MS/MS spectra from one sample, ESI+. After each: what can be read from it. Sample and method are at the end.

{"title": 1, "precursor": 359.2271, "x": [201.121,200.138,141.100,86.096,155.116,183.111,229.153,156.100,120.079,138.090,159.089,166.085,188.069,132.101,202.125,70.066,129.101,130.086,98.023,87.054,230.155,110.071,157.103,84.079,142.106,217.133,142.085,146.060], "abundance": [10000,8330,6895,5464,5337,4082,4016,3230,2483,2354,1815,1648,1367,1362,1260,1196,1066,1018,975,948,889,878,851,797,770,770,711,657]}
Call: Tentatively Asn-Ile-Leu, CCC(C)C(NC(=O)C(N)CC(N)=O)C(=O)NC(CC(C)C)C(=O)O or a related isomer (C16H30N4O5, [M+H]+). Class: Polypeptides. (p = 0.52). Observed at 178 s.
Assigned peaks: 229.153 C11H21N2O3+; 217.133 C13H17N2O+; 201.121 C9H17N2O3+; 200.138 C9H18N3O2+; 188.069 C11H10NO2+; 183.111 C9H15N2O2+; 166.085 C9H12NO2+; 156.100 C8H14NO2+; 155.116 C8H15N2O+; 146.060 C9H8NO+; 142.085 C7H12NO2+; 141.100 C7H13N2O+; 138.090 C8H12NO+; 132.101 C6H14NO2+; 130.086 C6H12NO2+; 129.101 C6H13N2O+; 110.071 C5H8N3+; 98.023 C4H4NO2+; 87.054 C3H7N2O+; 86.096 C5H12N+

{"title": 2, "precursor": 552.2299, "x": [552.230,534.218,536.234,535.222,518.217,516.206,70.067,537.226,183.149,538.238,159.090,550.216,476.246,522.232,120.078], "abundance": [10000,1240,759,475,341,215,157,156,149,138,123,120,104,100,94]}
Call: Precursor loses H2O to 534.218, 2 H2O to 516.206. Fragments with one fitting formula: 159.090 C10H11N2+. Tentative formulas, best first: C30H32F2N3O5+ (score 0.25, explains 78%); C24H34N5O10+ (score 0.17, explains 74%). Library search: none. Observed at 260 s.

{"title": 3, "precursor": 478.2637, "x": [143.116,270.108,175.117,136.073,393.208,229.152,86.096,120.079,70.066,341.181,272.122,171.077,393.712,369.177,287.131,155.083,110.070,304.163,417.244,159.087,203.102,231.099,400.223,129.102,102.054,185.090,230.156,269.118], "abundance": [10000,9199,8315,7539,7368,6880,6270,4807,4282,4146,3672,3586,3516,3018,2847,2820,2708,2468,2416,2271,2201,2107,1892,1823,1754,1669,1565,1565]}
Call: C21H37N5NaO6+; most likely C21H37N5O6 as [M+Na]+. No structure assigned. Another ion of the same compound would help confirm this. (p = 0.71). Observed at 186 s.
Assigned peaks: 417.244 C20H34N4NaO4+ (CH3NO2 lost); 269.118 C9H18N4NaO4+; 229.152 C11H21N2O3+; 185.090 C8H13N2O3+; 175.117 C6H15N4O2+; 171.077 C10H12NaO+; 155.083 C12H11+; 143.116 C7H15N2O+; 136.073 C6H11NNaO+; 129.102 C6H13N2O+; 110.070 C5H8N3+; 102.054 C4H8NO2+; 86.096 C5H12N+

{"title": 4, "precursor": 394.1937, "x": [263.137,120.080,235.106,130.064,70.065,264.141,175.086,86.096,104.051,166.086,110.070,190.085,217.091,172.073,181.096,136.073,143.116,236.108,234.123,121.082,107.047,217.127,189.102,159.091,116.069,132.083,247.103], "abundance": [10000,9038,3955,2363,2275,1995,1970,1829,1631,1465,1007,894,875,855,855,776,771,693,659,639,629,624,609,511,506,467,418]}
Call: C19H28N3O6+; most likely C19H27N3O6 as [M+H]+. No structure assigned. (p = 0.87). Observed at 195 s.
Assigned peaks: 263.137 C14H19N2O3+; 235.106 C12H15N2O3+; 234.123 C12H16N3O2+; 190.085 C11H12NO2+; 189.102 C11H13N2O+; 181.096 C9H13N2O2+; 175.086 C10H11N2O+; 172.073 C11H10NO+; 166.086 C9H12NO2+; 159.091 C10H11N2+; 143.116 C7H15N2O+; 130.064 C9H8N+; 116.069 C5H10NO2+; 110.070 C5H8N3+; 86.096 C5H12N+; 70.065 C4H8N+
Possible structures for C19H27N3O6 [M+H]+ (probability): 0.15 Asp-Phe-Leu, CC(C)CC(NC(=O)C(Cc1ccccc1)NC(=O)C(N)CC(=O)O)C(=O)O; 0.08 Asp-Phe-Ile, CCC(C)C(NC(=O)C(Cc1ccccc1)NC(=O)C(N)CC(=O)O)C(=O)O; 0.77 not listed

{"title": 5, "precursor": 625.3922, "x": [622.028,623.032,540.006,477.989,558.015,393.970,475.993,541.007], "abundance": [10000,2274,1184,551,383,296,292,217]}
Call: Best ion formula, uncertain: C34H57O10+. This spectrum alone may not be enough to confirm it. Much of the strong signal is not assigned to this ion. Observed at 406 s.

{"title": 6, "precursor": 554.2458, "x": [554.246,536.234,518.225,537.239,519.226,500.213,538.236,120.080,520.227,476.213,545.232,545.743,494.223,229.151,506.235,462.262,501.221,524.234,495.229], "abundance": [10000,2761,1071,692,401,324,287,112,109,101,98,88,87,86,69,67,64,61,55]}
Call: Precursor loses H2O to 536.234, 3 H2O to 500.213. Tentative formulas, best first: C27H37N3NaO8+ (score 0.54, explains 80%). Top candidate: [M+Na]+ of C27H37N3O8. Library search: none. Observed at 237 s.

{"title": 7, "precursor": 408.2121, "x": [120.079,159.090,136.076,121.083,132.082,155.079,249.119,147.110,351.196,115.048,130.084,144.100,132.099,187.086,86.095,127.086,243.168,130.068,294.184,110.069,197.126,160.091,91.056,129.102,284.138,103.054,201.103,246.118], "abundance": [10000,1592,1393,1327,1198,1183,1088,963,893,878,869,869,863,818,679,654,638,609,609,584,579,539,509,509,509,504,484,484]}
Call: C20H30N3O6+; most likely C20H29N3O6 as [M+H]+. No structure assigned. (p = 0.78). Observed at 208 s.
Assigned peaks: 243.168 C12H23N2O3+; 197.126 C10H17N2O2+; 187.086 C11H11N2O+; 159.090 C10H11N2+; 155.079 C7H11N2O2+; 144.100 C7H14NO2+; 136.076 C8H10NO+; 130.084 C6H12NO2+; 129.102 C6H13N2O+; 127.086 C6H11N2O+; 103.054 C8H7+; 86.095 C5H12N+
Possible structures for C20H29N3O6 [M+H]+ (probability): 0.04 Phe-Glu-Ile, CCC(C)C(NC(=O)C(CCC(=O)O)NC(=O)C(N)Cc1ccccc1)C(=O)O; 0.03 Phe-Glu-Leu, CC(C)CC(NC(=O)C(CCC(=O)O)NC(=O)C(N)Cc1ccccc1)C(=O)O; 0.03 Phe-Leu-Glu, CC(C)CC(NC(=O)C(N)Cc1ccccc1)C(=O)NC(CCC(=O)O)C(=O)O; 0.90 not listed

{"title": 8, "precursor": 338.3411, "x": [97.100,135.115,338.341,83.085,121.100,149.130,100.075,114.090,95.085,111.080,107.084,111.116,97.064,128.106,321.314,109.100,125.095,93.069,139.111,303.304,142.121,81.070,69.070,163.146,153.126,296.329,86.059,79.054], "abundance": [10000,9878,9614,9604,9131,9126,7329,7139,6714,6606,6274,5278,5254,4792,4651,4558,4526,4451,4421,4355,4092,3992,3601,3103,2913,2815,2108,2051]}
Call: C22H44NO+; most likely C22H43NO as [M+H]+. No structure assigned. Class: Fatty Acyls. (p = 0.97). Observed at 554 s.
Assigned peaks: 338.341 C22H44NO+ precursor; 321.314 C22H41O+ (NH3 lost); 303.304 C22H39+ (H2O + NH3 lost); 296.329 C20H42N+ (C2H2O lost); 163.146 C12H19+; 153.126 C10H17O+; 149.130 C11H17+; 142.121 C8H16NO+; 139.111 C9H15O+; 135.115 C10H15+; 128.106 C7H14NO+; 125.095 C8H13O+; 121.100 C9H13+; 114.090 C6H12NO+; 111.116 C8H15+; 111.080 C7H11O+; 109.100 C8H13+; 107.084 C8H11+; 100.075 C5H10NO+; 97.100 C7H13+; 97.064 C6H9O+; 95.085 C7H11+; 93.069 C7H9+; 86.059 C4H8NO+; 83.085 C6H11+; 81.070 C6H9+; 79.054 C6H7+; 69.070 C5H9+

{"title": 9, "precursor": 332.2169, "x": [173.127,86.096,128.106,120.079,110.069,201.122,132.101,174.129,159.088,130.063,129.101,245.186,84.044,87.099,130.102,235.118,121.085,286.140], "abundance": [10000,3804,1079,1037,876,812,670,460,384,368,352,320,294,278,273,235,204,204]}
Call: Tentatively Ser-Ile-Leu, CCC(C)C(NC(=O)C(N)CO)C(=O)NC(CC(C)C)C(=O)O or a related isomer (C15H29N3O5, [M+H]+). Class: Carboxylic acids and derivatives. (p = 0.51). Observed at 180 s.
Assigned peaks: 201.122 C9H17N2O3+; 173.127 C8H17N2O2+; 132.101 C6H14NO2+; 128.106 C7H14NO+; 86.096 C5H12N+
Possible structures for C15H29N3O5 [M+H]+ (probability): 0.16 Ser-Ile-Ile, CCC(C)C(NC(=O)C(NC(=O)C(N)CO)C(C)CC)C(=O)O; 0.10 Ser-Ile-Leu, CCC(C)C(NC(=O)C(N)CO)C(=O)NC(CC(C)C)C(=O)O; 0.04 Ser-Leu-Leu, CC(C)CC(NC(=O)C(CC(C)C)NC(=O)C(N)CO)C(=O)O; 0.04 Ser-Leu-Ile, CCC(C)C(NC(=O)C(CC(C)C)NC(=O)C(N)CO)C(=O)O; 0.66 not listed

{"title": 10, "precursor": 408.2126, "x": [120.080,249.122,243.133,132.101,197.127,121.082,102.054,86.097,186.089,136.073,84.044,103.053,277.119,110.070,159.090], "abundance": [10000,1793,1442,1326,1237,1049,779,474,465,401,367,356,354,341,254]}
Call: C20H30N3O6+; most likely C20H29N3O6 as [M+H]+. No structure assigned. Class: Polypeptides. (p = 0.98). Observed at 206 s.
Assigned peaks: 249.122 C13H17N2O3+; 243.133 C11H19N2O4+; 197.127 C10H17N2O2+; 186.089 C12H12NO+; 136.073 C8H10NO+; 132.101 C6H14NO2+; 102.054 C4H8NO2+; 86.097 C5H12N+
Possible structures for C20H29N3O6 [M+H]+ (probability): 0.30 Phe-Glu-Leu, CC(C)CC(NC(=O)C(CCC(=O)O)NC(=O)C(N)Cc1ccccc1)C(=O)O; 0.14 Phe-Glu-Ile, CCC(C)C(NC(=O)C(CCC(=O)O)NC(=O)C(N)Cc1ccccc1)C(=O)O; 0.56 not listed

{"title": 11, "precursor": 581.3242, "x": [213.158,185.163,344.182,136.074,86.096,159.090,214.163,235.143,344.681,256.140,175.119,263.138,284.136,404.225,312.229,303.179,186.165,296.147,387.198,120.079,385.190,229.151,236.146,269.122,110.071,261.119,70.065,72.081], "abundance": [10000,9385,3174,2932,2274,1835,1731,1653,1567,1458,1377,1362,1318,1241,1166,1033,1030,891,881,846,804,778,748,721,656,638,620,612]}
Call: Fragments with one fitting formula: 86.096 C5H12N+, 72.081 C4H10N+, 70.065 C4H8N+. Possible markers: 86.096 (leucine or isoleucine immonium). Formula: undetermined. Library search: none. Observed at 214 s.

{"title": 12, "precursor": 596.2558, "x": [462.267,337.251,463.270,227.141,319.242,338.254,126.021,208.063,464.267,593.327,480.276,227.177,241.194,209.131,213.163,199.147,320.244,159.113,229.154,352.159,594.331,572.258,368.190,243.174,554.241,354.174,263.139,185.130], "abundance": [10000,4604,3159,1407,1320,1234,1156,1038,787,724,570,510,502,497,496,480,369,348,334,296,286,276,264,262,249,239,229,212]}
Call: Tentatively 3-Sulfocholyltaurine, CC(CCC(=O)NCCS(=O)(=O)O)C1CCC2C3C(O)CC4CC(OS(=O)(=O)O)CCC4(C)C3CC(O)C12C or a related isomer (C26H45NO10S2, [M+H]+). Class: Steroids and steroid derivatives. (p = 0.53). Observed at 234 s.
Assigned peaks: 464.267 C22H42NO7S+; 241.194 C18H25+; 227.177 C17H23+; 227.141 C16H19O+; 213.163 C16H21+; 209.131 C16H17+; 208.063 C7H14NO4S+; 199.147 C15H19+; 126.021 C2H8NO3S+
Possible structures for C26H45NO10S2 [M+H]+ (probability): 0.40 3-Sulfocholyltaurine, CC(CCC(=O)NCCS(=O)(=O)O)C1CCC2C3C(O)CC4CC(OS(=O)(=O)O)CCC4(C)C3CC(O)C12C; 0.13 CC(CCC(=O)NCCS(=O)(=O)O)C1CCC2C3C(OS(=O)(=O)O)CC4CC(O)CCC4(C)C3CC(O)C12C; 0.06 CC(CCC(=O)NCCS(=O)(=O)O)C1CCC2C3C(OS(=O)(=O)O)C(O)C4CC(O)CCC4(C)C3CCC12C; 0.41 not listed

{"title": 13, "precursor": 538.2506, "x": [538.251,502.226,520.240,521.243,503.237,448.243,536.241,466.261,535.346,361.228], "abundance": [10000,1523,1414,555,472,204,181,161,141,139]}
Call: Precursor loses 2 H2O to 502.226. Tentative formulas, best first: C27H37N3NaO7+ (score 0.34, explains 86%). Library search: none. Observed at 296 s.

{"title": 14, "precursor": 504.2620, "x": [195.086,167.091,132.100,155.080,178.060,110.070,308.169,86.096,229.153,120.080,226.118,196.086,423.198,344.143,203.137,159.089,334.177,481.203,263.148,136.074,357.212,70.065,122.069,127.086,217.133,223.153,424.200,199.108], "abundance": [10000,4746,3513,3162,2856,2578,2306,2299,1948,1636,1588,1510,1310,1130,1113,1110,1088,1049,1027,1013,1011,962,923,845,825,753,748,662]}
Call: Fragments with one fitting formula: 127.086 C6H11N2O+, 86.096 C5H12N+, 70.065 C4H8N+. Possible markers: 86.096 (leucine or isoleucine immonium). Formula: undetermined. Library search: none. Observed at 207 s.

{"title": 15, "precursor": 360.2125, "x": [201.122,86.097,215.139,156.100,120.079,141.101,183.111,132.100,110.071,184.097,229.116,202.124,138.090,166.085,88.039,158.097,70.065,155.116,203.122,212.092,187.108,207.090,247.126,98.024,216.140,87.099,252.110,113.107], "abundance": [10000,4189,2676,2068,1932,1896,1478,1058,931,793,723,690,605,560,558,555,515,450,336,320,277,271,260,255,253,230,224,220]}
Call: Tentatively Asp-Leu-Ile, CCC(C)C(NC(=O)C(CC(C)C)NC(=O)C(N)CC(=O)O)C(=O)O or a related isomer (C16H29N3O6, [M+H]+). Class: Polypeptides. (p = 0.51). Observed at 186 s.
Assigned peaks: 229.116 C10H17N2O4+; 215.139 C10H19N2O3+; 201.122 C9H17N2O3+; 184.097 C9H14NO3+; 183.111 C9H15N2O2+; 166.085 C9H12NO2+; 156.100 C8H14NO2+; 155.116 C8H15N2O+; 141.101 C7H13N2O+; 138.090 C8H12NO+; 132.100 C6H14NO2+; 110.071 C5H8N3+; 88.039 C3H6NO2+; 86.097 C5H12N+; 70.065 C4H8N+
Possible structures for C16H29N3O6 [M+H]+ (probability): 0.11 Asp-Ile-Ile, CCC(C)C(NC(=O)C(NC(=O)C(N)CC(=O)O)C(C)CC)C(=O)O; 0.08 Asp-Leu-Ile, CCC(C)C(NC(=O)C(CC(C)C)NC(=O)C(N)CC(=O)O)C(=O)O; 0.07 Asp-Leu-Leu, CC(C)CC(NC(=O)C(CC(C)C)NC(=O)C(N)CC(=O)O)C(=O)O; 0.07 Asp-Ile-Leu, CCC(C)C(NC(=O)C(N)CC(=O)O)C(=O)NC(CC(C)C)C(=O)O; 0.67 not listed

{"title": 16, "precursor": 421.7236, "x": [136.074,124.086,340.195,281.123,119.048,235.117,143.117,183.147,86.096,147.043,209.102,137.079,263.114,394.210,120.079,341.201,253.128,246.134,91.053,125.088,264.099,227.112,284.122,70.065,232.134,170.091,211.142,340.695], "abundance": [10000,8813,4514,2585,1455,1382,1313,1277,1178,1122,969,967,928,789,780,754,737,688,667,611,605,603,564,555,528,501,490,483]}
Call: Fragments with one fitting formula: 86.096 C5H12N+, 70.065 C4H8N+. Formula: undetermined. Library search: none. Observed at 183 s.

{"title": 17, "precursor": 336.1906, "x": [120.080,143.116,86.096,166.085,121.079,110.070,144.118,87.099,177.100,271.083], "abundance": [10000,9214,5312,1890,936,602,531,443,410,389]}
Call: Tentatively Gly-Leu-Phe, CC(C)CC(NC(=O)CN)C(=O)NC(Cc1ccccc1)C(=O)O or a related isomer (C17H25N3O4, [M+H]+). (p = 0.51). Observed at 200 s.
Assigned peaks: 177.100 C10H13N2O+; 166.085 C9H12NO2+; 143.116 C7H15N2O+; 110.070 C5H8N3+; 86.096 C5H12N+
Possible structures for C17H25N3O4 [M+H]+ (probability): 0.29 Gly-Leu-Phe, CC(C)CC(NC(=O)CN)C(=O)NC(Cc1ccccc1)C(=O)O; 0.05 Gly-Phe-Leu, CC(C)CC(NC(=O)C(Cc1ccccc1)NC(=O)CN)C(=O)O; 0.05 Gly-Phe-Ile, CCC(C)C(NC(=O)C(Cc1ccccc1)NC(=O)CN)C(=O)O; 0.05 Gly-Ile-Phe, CCC(C)C(NC(=O)CN)C(=O)NC(Cc1ccccc1)C(=O)O; 0.56 not listed

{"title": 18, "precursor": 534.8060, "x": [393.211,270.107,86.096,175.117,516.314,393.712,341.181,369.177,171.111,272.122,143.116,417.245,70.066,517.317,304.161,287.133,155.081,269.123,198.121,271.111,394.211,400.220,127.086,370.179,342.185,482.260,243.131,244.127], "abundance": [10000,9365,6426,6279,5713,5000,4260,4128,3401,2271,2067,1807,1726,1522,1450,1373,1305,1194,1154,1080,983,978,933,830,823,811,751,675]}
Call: Fragments with one fitting formula: 127.086 C6H11N2O+, 86.096 C5H12N+. Possible markers: 86.096 (leucine or isoleucine immonium). Formula: undetermined. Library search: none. Observed at 206 s.

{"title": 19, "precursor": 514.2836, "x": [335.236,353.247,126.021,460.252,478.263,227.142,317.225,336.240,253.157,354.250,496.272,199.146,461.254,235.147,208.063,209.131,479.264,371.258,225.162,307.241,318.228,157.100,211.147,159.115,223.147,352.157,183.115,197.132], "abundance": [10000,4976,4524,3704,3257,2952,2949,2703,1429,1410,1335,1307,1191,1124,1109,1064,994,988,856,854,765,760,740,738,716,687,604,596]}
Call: Likely 7-oxo-taurodeoxycholate, CC(CCC(=O)NCCS(=O)(=O)O)C1CCC2C3C(=O)CC4CC(O)CCC4(C)C3CC(O)C12C (C26H43NO7S, [M+H]+). Class: Steroids and steroid derivatives. (p = 0.70). Observed at 246 s.
Assigned peaks: 496.272 C26H42NO6S+ (H2O lost); 460.252 C26H38NO4S+ (3 H2O lost); 352.157 C18H26NO4S+; 253.157 C18H21O+; 235.147 C18H19+; 227.142 C16H19O+; 225.162 C17H21+; 223.147 C17H19+; 211.147 C16H19+; 209.131 C16H17+; 208.063 C7H14NO4S+ from *C(C)CCC(=O)NCCS(=O)(=O)O; 199.146 C15H19+; 197.132 C15H17+; 183.115 C14H15+; 159.115 C12H15+; 157.100 C12H13+; 126.021 C2H8NO3S+
Possible structures for C26H43NO7S [M+H]+ (probability): 0.70 7-oxo-taurodeoxycholate, CC(CCC(=O)NCCS(=O)(=O)O)C1CCC2C3C(=O)CC4CC(O)CCC4(C)C3CC(O)C12C; 0.30 not listed

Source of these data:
Species: Mus musculus
Instrument: impact
Method: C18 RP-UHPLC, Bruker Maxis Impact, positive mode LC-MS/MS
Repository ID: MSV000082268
